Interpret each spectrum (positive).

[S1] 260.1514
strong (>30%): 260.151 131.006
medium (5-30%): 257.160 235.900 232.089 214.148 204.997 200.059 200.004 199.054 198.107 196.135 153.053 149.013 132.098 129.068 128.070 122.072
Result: Tentative composition C12H22NO5+. The call may need more than this one scan. Retention 1.8 min.

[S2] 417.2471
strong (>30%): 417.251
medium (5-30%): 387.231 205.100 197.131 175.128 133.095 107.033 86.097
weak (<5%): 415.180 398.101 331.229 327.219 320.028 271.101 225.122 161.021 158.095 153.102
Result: Ion C17H33N6O6+, likely [M+H]+ of C17H32N6O6; structure open. Class: Polypeptides. This scan alone may not settle the call. Retention 1.8 min.
Fragment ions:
m/z 417.251 C17H33N6O6+ (precursor)
m/z 327.219 C14H27N6O3+
m/z 197.131 C10H17N2O2+
m/z 86.097 C5H12N+

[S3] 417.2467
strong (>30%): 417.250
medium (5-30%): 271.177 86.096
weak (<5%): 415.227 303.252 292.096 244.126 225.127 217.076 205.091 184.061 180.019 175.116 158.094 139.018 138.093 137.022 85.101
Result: Ion C17H33N6O6+, likely [M+H]+ of C17H32N6O6; structure open. This scan alone may not settle the call. Retention 1.8 min.
Fragment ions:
m/z 417.250 C17H33N6O6+ (precursor)
m/z 303.252 C13H31N6O2+
m/z 271.177 C12H23N4O3+
m/z 244.126 C5H18N5O6+
m/z 217.076 C15H9N2+
m/z 158.094 C6H12N3O2+
m/z 138.093 C8H12NO+
m/z 86.096 C5H12N+
m/z 85.101 C6H13+

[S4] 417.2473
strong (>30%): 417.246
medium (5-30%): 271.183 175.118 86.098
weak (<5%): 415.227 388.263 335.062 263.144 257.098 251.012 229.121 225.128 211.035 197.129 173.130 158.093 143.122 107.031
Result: Ion C17H33N6O6+, likely [M+H]+ of C17H32N6O6; structure open. Class: Polypeptides. This scan alone may not settle the call. Retention 1.8 min.
Fragment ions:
m/z 417.246 C17H33N6O6+ (precursor)
m/z 197.129 C10H17N2O2+
m/z 173.130 C8H17N2O2+
m/z 158.093 C6H12N3O2+
m/z 86.098 C5H12N+

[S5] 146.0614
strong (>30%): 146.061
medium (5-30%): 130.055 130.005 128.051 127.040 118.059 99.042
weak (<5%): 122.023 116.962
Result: Tentative composition C9H8NO+. This scan alone may not settle the call. Retention 1.8 min.

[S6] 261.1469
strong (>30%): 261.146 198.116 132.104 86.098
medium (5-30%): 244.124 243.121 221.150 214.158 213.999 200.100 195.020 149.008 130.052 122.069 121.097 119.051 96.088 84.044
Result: Tentatively gamma-Glutamylleucine, CC(C)CC(NC(=O)CCC(N)C(=O)O)C(=O)O or a related isomer (C11H20N2O5, [M+H]+). Class: Carboxylic acids and derivatives. Retention 1.9 min.
Fragment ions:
m/z 261.146 C11H21N2O5+ (precursor)
m/z 132.104 C6H14NO2+
m/z 130.052 C5H8NO3+
m/z 121.097 C4H13N2O2+
m/z 119.051 C8H7O+
m/z 86.098 C5H12N+
m/z 84.044 C4H6NO+
Ranked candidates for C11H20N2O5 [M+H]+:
gamma-Glutamylleucine, CC(C)CC(NC(=O)CCC(N)C(=O)O)C(=O)O: 34%
gamma-Glu-Ile, CCC(C)C(NC(=O)CCC(N)C(=O)O)C(=O)O: 24%
2-[[(4S)-4-amino-4-carboxybutanoyl]amino]hexanoic acid, CCCCC(NC(=O)CCC(N)C(=O)O)C(=O)O: 8%
none of these: 34%

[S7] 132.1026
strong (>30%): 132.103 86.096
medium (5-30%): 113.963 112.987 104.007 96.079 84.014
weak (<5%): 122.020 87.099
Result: Ion C6H14NO2+, likely [M+H]+ of C6H13NO2; structure open. Class: Carboxylic acids and derivatives. This scan alone may not settle the call. Retention 1.9 min.
Fragment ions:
m/z 132.103 C6H14NO2+ (precursor)
m/z 86.096 C5H12N+
Ranked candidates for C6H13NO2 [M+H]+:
Leucine, CC(C)CC(N)C(=O)O: 44%
Isoleucine, CCC(C)C(N)C(=O)O: 9%
none of these: 47%

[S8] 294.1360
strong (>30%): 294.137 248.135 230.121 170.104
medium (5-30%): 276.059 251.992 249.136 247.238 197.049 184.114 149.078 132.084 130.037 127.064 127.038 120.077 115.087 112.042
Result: Tentative composition C15H20NO5+. This scan alone may not settle the call. Retention 2.0 min.

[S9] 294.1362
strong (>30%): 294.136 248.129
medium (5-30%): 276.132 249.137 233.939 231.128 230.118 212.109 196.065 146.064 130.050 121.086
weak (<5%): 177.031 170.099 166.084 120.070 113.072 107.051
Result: Tentative composition C15H20NO5+. Retention 2.0 min.
Fragment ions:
m/z 294.136 C15H20NO5+ (precursor)
m/z 248.129 C14H18NO3+
m/z 230.118 C14H16NO2+
m/z 212.109 C14H14NO+
m/z 170.099 C12H12N+
m/z 130.050 C5H8NO3+
m/z 121.086 C5H13O3+
m/z 107.051 C7H7O+

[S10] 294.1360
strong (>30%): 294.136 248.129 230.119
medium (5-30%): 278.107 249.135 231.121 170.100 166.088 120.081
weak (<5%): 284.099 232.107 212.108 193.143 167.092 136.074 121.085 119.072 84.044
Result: Tentative composition C15H20NO5+. Retention 2.0 min.
Fragment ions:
m/z 294.136 C15H20NO5+ (precursor)
m/z 278.107 C14H16NO5+
m/z 248.129 C14H18NO3+
m/z 230.119 C14H16NO2+
m/z 212.108 C14H14NO+
m/z 166.088 C9H12NO2+
m/z 121.085 C5H13O3+
m/z 120.081 C8H10N+
m/z 119.072 C5H11O3+
m/z 84.044 C4H6NO+

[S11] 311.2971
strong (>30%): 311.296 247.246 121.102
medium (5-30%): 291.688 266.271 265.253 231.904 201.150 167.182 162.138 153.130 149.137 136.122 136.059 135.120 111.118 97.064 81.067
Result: Likely the lipid FA 18:1 ethyl ester (C20H38O2, [M+H]+). Retention 2.0 min.

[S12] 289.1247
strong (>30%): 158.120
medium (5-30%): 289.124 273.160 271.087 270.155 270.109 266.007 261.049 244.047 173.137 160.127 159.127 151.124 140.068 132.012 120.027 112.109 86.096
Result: Low-mass fragments fit 158.120 C8H16NO2+, 86.096 C5H12N+. Formula: undetermined. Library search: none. Retention 2.0 min.

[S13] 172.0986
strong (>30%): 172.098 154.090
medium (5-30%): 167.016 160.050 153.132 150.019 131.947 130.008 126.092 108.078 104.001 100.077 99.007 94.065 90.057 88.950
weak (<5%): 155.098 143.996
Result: Tentative composition C8H14NO3+. This scan alone may not settle the call. Retention 2.0 min.

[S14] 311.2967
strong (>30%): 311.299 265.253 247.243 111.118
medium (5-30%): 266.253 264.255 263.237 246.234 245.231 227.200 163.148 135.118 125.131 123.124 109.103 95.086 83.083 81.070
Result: Likely the lipid FA 18:1 ethyl ester (C20H38O2, [M+H]+). Retention 2.1 min.
Fragment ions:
m/z 311.299 C20H39O2+ (precursor)
m/z 265.253 C18H33O+
m/z 263.237 C18H31O+
m/z 247.243 C18H31+
m/z 227.200 C14H27O2+
m/z 163.148 C12H19+
m/z 135.118 C10H15+
m/z 111.118 C8H15+
m/z 109.103 C8H13+
m/z 95.086 C7H11+
m/z 81.070 C6H9+

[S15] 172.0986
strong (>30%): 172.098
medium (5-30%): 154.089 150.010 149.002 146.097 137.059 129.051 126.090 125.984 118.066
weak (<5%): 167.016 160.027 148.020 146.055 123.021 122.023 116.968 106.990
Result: Tentative composition C8H14NO3+. Retention 2.1 min.

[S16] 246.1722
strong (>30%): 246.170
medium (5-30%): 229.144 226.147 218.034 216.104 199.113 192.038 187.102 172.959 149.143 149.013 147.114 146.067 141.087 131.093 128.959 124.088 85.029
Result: Tentative composition C12H24NO4+. This scan alone may not settle the call. Retention 2.1 min.

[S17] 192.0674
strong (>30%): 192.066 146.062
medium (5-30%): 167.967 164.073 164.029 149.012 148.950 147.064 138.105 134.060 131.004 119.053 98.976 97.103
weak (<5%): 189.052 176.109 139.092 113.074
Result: Ion C10H10NO3+, likely [M+H]+ of C10H9NO3; structure open. Retention 2.1 min.
Fragment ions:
m/z 192.066 C10H10NO3+ (precursor)
m/z 164.073 C9H10NO2+
m/z 146.062 C9H8NO+
m/z 134.060 C8H8NO+

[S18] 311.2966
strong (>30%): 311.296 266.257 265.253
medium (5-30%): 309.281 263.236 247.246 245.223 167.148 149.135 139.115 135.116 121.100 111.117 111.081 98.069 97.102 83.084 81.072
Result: Ion C20H39O2+, likely [M+H]+ of C20H38O2; structure open. Retention 2.1 min.
Fragment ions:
m/z 311.296 C20H39O2+ (precursor)
m/z 265.253 C18H33O+
m/z 263.236 C18H31O+
m/z 247.246 C18H31+
m/z 135.116 C10H15+
m/z 121.100 C9H13+
m/z 111.117 C8H15+
m/z 111.081 C7H11O+
m/z 97.102 C7H13+
m/z 81.072 C6H9+

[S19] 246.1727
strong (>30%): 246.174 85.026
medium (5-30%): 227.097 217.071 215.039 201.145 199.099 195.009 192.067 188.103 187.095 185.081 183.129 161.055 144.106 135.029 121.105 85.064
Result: The ion is C12H24NO4+. This scan alone may not settle the call. Retention 2.1 min.

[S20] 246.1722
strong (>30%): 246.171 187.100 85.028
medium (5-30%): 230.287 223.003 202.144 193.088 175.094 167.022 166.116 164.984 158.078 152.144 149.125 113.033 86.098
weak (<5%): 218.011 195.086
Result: The ion is C12H24NO4+. This scan alone may not settle the call. Retention 2.1 min.
Fragment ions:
m/z 246.171 C12H24NO4+ (precursor)
m/z 202.144 C10H20NO3+
m/z 187.100 C9H15O4+
m/z 152.144 C10H18N+
m/z 86.098 C5H12N+
m/z 85.028 C4H5O2+

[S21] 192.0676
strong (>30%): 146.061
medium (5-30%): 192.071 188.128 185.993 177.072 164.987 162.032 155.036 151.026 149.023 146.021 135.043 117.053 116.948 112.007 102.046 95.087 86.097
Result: Ion C10H10NO3+, likely [M+H]+ of C10H9NO3; structure open. This scan alone may not settle the call. Retention 2.1 min.
Fragment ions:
m/z 149.023 C8H5O3+
m/z 146.061 C9H8NO+
Ranked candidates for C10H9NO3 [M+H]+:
5-hydroxyindole-3-acetic acid, O=C(O)Cc1c[nH]c2ccc(O)cc12: 11%
none of these: 89%

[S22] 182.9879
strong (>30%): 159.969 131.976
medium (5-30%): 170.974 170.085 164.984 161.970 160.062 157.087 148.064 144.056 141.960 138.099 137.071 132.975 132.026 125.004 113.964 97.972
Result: Likely inorganic or metal-containing ion. This scan alone may not settle the call. Retention 2.1 min.

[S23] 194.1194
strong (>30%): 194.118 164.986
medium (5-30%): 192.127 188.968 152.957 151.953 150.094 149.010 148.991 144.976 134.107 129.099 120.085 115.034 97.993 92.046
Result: Tentative composition C11H16NO2+. This scan alone may not settle the call. Retention 2.2 min.

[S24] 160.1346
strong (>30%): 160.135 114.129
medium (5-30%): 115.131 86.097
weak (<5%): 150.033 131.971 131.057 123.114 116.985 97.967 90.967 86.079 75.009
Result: The ion is C8H18NO2+. This scan alone may not settle the call. Retention 2.3 min.
Fragment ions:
m/z 160.135 C8H18NO2+ (precursor)
m/z 114.129 C7H16N+
m/z 86.097 C5H12N+

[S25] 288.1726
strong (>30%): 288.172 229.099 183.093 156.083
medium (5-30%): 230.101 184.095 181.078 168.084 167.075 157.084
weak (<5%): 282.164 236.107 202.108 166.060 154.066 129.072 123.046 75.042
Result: Tentative composition C16H22N3O2+. Retention 2.3 min.
Fragment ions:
m/z 288.172 C16H22N3O2+ (precursor)
m/z 229.099 C13H13N2O2+
m/z 183.093 C12H11N2+
m/z 168.084 C12H10N+
m/z 166.060 C7H8N3O2+
m/z 156.083 C11H10N+
m/z 154.066 C11H8N+
m/z 129.072 C10H9+
m/z 123.046 C7H7O2+

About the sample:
Organism: Mus musculus
MS platform: maXis
Preparation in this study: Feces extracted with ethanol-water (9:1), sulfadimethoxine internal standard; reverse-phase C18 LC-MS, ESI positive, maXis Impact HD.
Health: obese, CD8KO
Time: 6 months
Treatment: high-fat diet
Method: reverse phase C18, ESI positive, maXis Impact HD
Genotype: Cd8a knockout
Material: feces
Extract: ethanol-water (9:1)
Strain: C57Bl/6
Antibiotics: none
Dataset: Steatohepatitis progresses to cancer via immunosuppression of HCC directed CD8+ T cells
